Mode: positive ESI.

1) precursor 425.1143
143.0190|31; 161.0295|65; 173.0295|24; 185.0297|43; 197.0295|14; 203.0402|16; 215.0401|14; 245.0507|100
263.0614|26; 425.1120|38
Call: Losses from the precursor: C6H10O5 to 263.0614, C6H12O6 to 245.0507. CE 27.5.

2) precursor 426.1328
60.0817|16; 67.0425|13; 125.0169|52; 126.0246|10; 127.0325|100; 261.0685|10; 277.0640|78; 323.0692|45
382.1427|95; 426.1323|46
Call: Losses from the precursor: CO2 to 382.1427. Formula candidates: C18H24N3O7S+, score 0.63. If right, neutral C18H23N3O7S, [M+H]+. Assuming C18H24N3O7S+: fragment formulas: 382.1427 C17H24N3O5S+, 323.0692 C14H15N2O5S+, 277.0640 C13H13N2O3S+, 261.0685 C13H13N2O2S+, 127.0325 C5H7N2S+, 125.0169 C5H5N2S+, 60.0817 C3H10N+. CE 27.5.

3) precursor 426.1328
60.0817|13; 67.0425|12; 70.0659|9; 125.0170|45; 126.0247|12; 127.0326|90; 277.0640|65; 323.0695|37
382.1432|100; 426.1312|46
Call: Losses from the precursor: CO2 to 382.1432. Formula candidates: C18H24N3O7S+, score 0.68. If right, neutral C18H23N3O7S, [M+H]+. Assuming C18H24N3O7S+: assigned ions: 382.1432 C17H24N3O5S+, 323.0695 C14H15N2O5S+, 277.0640 C13H13N2O3S+, 127.0326 C5H7N2S+, 125.0170 C5H5N2S+, 70.0659 C4H8N+, 60.0817 C3H10N+. CE 27.5.

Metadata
Organism listed for the study: Coptis chinensis
Mass spectrometer: Q Exactive
Data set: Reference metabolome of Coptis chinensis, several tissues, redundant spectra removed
